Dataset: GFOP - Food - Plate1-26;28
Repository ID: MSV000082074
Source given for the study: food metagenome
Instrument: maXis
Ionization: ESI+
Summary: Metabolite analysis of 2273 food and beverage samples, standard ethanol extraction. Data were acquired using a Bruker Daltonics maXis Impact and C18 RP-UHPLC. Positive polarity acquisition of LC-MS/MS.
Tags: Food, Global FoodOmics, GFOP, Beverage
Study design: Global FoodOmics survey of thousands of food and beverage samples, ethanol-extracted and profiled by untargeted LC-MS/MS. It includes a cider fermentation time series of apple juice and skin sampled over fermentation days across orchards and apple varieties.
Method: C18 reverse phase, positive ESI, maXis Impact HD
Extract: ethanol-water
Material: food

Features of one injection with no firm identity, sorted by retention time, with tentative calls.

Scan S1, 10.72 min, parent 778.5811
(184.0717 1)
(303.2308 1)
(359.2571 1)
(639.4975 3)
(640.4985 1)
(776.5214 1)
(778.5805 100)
Probably HexCer 37:2;O3, C43H81NO9, as [M+Na]+. This ion alone may not settle the call. Confidence 0.88.
Peaks:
  639.4975 C41H67O5+
  778.5805 precursor

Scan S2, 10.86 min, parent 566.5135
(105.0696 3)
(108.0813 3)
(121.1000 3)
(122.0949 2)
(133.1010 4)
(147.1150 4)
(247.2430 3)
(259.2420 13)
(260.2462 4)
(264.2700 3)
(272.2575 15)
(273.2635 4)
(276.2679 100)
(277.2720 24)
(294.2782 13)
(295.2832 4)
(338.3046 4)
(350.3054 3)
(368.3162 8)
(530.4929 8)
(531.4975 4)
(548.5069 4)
Probably Cer 35:2;O3, C35H67NO4, as [M+H]+. Confidence 0.81.
Peaks:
  147.1150 C11H15+
  259.2420 C19H31+
  272.2575 C16H34NO2+
  276.2679 C19H34N+
  294.2782 C19H36NO+
  368.3162 C22H42NO3+
  530.4929 C35H64NO2+

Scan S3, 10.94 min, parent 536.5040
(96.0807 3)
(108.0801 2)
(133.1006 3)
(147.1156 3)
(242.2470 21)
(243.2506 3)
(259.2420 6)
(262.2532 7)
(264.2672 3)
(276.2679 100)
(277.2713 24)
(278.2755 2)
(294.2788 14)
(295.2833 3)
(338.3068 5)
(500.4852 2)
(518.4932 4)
Tentatively the lipid Cer 34:2;O2 (C34H65NO3, [M+H]+). Confidence 0.51.
Peaks:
  242.2470 C15H32NO+
  259.2420 C19H31+
  262.2532 C18H32N+
  276.2679 C19H34N+
  294.2788 C19H36NO+
  338.3068 C21H40NO2+
  518.4932 C34H64NO2+

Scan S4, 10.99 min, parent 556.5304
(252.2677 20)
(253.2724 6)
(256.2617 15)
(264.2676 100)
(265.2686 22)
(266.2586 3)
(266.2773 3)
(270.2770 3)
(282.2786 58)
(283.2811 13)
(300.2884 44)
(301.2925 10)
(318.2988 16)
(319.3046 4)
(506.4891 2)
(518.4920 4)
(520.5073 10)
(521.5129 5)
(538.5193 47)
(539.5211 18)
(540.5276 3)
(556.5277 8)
Tentatively the lipid Cer 34:0;O3 (C34H69NO4, [M+H]+). Confidence 0.58.
Peaks:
  252.2677 C17H34N+
  256.2617 C16H34NO+
  264.2676 C18H34N+
  282.2786 C18H36NO+
  300.2884 C18H38NO2+
  318.2988 C18H40NO3+
  520.5073 C34H66NO2+
  538.5193 C34H68NO3+
  556.5277 precursor

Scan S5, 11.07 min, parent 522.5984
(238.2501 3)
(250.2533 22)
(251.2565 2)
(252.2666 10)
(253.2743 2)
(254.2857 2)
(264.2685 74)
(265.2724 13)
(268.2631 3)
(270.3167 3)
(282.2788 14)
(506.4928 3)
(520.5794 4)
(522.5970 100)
The ion is C36H76N+.

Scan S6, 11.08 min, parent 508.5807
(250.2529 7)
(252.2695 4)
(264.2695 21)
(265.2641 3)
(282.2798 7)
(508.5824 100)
Best ion formula, uncertain: C35H74N+. A better scan would help confirm this.

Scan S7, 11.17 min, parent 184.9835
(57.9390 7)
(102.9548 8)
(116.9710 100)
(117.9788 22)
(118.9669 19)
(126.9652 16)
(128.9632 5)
Likely inorganic or metal-containing ion. Confidence 0.80.

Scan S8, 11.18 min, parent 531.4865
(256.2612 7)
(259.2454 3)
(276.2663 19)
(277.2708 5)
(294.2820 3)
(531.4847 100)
[M+Na]+ of C32H64N2O2; a weak lead is N-[2-(tetradecanoylamino)ethyl]hexadecanamide, CCCCCCCCCCCCCCCC(=O)NCCNC(=O)CCCCCCCCCCCCC or something close to it. This ion alone may not settle the call. Confidence 0.55.
Peaks:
  256.2612 C16H34NO+
  531.4847 precursor

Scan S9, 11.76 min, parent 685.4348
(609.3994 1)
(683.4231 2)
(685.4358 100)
The ion is C42H63NaO4P+. This ion alone may not settle the call.

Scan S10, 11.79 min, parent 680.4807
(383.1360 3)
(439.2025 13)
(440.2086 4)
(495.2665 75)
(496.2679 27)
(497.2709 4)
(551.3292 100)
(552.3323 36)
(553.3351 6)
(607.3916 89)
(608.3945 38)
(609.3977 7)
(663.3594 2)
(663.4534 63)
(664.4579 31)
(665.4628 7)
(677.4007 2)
Likely Tris(2,4-di-tert-butylphenyl)phosphate, CC(C)(C)c1ccc(OP(=O)(Oc2ccc(C(C)(C)C)cc2C(C)(C)C)Oc2ccc(C(C)(C)C)cc2C(C)(C)C)c(C(C)(C)C)c1 (C42H63O4P, [M+NH4]+). Likely class: Organic phosphoric acids and derivatives. Confidence 0.80.
Structure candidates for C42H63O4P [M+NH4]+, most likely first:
  Tris(2,4-di-tert-butylphenyl)phosphate, CC(C)(C)c1ccc(OP(=O)(Oc2ccc(C(C)(C)C)cc2C(C)(C)C)Oc2ccc(C(C)(C)C)cc2C(C)(C)C)c(C(C)(C)C)c1, p=80%
  other, p=20%
Peaks:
  439.2025 C26H32O4P+
  495.2665 C30H40O4P+
  551.3292 C34H48O4P+
  607.3916 C38H56O4P+
  663.4534 C42H64O4P+

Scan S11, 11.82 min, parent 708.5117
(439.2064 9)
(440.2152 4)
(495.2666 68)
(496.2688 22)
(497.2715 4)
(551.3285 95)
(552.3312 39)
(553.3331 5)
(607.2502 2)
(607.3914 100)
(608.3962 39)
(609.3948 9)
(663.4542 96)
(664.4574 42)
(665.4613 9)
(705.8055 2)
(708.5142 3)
Losses from the precursor: C2H7N to 663.4542. Ranked ion formulas (unconfirmed): C37H75NO9P+, score 0.13. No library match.

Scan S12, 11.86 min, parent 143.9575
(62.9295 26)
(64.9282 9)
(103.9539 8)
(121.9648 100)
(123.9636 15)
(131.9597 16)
Likely inorganic or metal-containing ion. Confidence 0.80.

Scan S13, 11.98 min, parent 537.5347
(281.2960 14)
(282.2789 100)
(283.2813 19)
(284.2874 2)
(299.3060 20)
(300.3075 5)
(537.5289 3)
[M+H]+ of C34H68N2O2; a weak lead is N-[2-(hexadecanoylamino)ethyl]hexadecanamide, CCCCCCCCCCCCCCCC(=O)NCCNC(=O)CCCCCCCCCCCCCCC or something close to it. Likely class: Fatty Acyls. Confidence 0.68.
Structure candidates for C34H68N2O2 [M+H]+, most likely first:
  N-[2-(hexadecanoylamino)ethyl]hexadecanamide, CCCCCCCCCCCCCCCC(=O)NCCNC(=O)CCCCCCCCCCCCCCC, p=68%
  other, p=32%
Peaks:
  281.2960 C18H37N2+
  282.2789 C18H36NO+
  299.3060 C18H39N2O+
  537.5289 precursor

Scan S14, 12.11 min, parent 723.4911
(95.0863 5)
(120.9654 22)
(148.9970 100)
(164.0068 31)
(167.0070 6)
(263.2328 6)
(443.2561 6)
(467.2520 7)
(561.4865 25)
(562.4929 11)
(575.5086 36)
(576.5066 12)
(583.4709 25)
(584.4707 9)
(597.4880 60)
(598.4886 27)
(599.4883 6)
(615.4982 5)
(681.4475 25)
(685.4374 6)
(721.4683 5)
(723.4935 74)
[M+Na]+ of C39H73O8P; a weak lead is CCCCCC=CCC=CCCCCCCCC(=O)OCC(COP(=O)(O)OCC)OC(=O)CCCCCCCCCCCCCCC or something close to it. Likely class: Glycerophospholipids. Confidence 0.52.
Structure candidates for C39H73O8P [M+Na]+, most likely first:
  1-palmitoyl-2-linoleoyl-glycero-3-phosphoethanol, CCCCCC=CCC=CCCCCCCCC(=O)OC(COC(=O)CCCCCCCCCCCCCCC)COP(=O)(O)OCC, p=30%
  CCCCCC=CCC=CCCCCCCCC(=O)OCC(COP(=O)(O)OCC)OC(=O)CCCCCCCCCCCCCCC, p=20%
  CCCCCC=CCC=CCCCCCCCC(=O)OC(COC(=O)C(C)CCCCCCCCCCCCC)COP(=O)(O)OCC, p=4%
  other, p=46%
Peaks:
  95.0863 C7H11+
  148.9970 C2H7NaO4P+
  167.0070 C2H9NaO5P+
  263.2328 C16H32NaO+
  467.2520 C23H41NaO6P+
  681.4475 C36H67NaO8P+
  723.4935 precursor

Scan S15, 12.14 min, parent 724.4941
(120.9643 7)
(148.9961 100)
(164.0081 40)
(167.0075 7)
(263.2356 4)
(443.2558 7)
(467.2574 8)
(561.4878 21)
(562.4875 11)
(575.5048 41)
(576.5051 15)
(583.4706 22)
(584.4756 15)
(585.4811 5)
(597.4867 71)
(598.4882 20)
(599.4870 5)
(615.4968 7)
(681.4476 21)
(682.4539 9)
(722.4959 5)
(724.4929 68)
Best ion formula, uncertain: C38H72NNaO8P+.
Peaks:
  148.9961 C2H7NaO4P+
  164.0081 C2H8NNaO4P+
  167.0075 C2H9NaO5P+
  575.5048 C37H67O4+
  615.4968 C37H68NaO5+
  681.4476 C36H67NaO8P+
  724.4929 precursor

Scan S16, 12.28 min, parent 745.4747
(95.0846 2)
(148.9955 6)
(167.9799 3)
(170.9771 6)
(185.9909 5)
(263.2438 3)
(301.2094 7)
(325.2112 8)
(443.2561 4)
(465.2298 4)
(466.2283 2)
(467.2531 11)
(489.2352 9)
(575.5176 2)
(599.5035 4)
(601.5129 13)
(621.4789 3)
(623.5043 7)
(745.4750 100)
Likely formula C41H71O8P ([M+Na]+, ion C41H71NaO8P+). This ion alone may not settle the call. Confidence 0.72.
Peaks:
  95.0846 C7H11+
  148.9955 C2H7NaO4P+
  489.2352 C25H39NaO6P+
  575.5176 C39H68NaO+
  623.5043 C39H68NaO4+
  745.4750 precursor

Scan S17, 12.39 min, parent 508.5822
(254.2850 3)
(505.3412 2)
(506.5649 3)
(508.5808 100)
Best ion formula, uncertain: C35H74N+. A better scan would help confirm this.

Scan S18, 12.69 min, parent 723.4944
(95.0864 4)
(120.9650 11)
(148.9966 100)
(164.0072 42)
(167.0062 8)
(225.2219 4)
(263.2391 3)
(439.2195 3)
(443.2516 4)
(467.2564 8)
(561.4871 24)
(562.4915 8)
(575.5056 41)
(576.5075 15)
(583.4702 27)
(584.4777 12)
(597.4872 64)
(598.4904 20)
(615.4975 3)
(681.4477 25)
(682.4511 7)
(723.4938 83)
[M+Na]+ of C39H73O8P; a weak lead is CCCCCC=CCC=CCCCCCCCC(=O)OCC(COP(=O)(O)OCC)OC(=O)CCCCCCCCCCCCCCC or something close to it. Likely class: Glycerophospholipids. Confidence 0.52.
Structure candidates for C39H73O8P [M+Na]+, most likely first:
  1-palmitoyl-2-linoleoyl-glycero-3-phosphoethanol, CCCCCC=CCC=CCCCCCCCC(=O)OC(COC(=O)CCCCCCCCCCCCCCC)COP(=O)(O)OCC, p=30%
  CCCCCC=CCC=CCCCCCCCC(=O)OCC(COP(=O)(O)OCC)OC(=O)CCCCCCCCCCCCCCC, p=20%
  CCCCCC=CCC=CCCCCCCCC(=O)OC(COC(=O)C(C)CCCCCCCCCCCCC)COP(=O)(O)OCC, p=4%
  other, p=46%
Peaks:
  148.9966 C2H7NaO4P+
  167.0062 C2H9NaO5P+
  575.5056 C37H67O4+
  681.4477 C36H67NaO8P+
  723.4938 precursor

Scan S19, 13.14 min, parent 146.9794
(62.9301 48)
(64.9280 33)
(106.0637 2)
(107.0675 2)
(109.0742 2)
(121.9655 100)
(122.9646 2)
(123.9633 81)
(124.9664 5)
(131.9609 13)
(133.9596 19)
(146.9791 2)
Likely inorganic or metal-containing ion. Confidence 0.80.

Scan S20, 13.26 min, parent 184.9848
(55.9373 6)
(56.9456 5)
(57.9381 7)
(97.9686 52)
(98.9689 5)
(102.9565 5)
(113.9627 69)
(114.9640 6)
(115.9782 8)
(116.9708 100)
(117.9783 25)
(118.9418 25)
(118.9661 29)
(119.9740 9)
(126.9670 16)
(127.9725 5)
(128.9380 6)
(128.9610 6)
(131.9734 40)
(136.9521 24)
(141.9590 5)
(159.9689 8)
Likely inorganic or metal-containing ion. Confidence 0.80.

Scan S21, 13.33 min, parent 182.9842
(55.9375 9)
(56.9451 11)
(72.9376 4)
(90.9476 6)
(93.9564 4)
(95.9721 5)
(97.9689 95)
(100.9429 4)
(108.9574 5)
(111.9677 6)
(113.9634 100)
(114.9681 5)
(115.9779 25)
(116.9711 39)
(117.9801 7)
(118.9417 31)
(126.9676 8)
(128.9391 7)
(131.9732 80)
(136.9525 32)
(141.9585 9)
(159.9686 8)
Likely inorganic or metal-containing ion. Confidence 0.80.
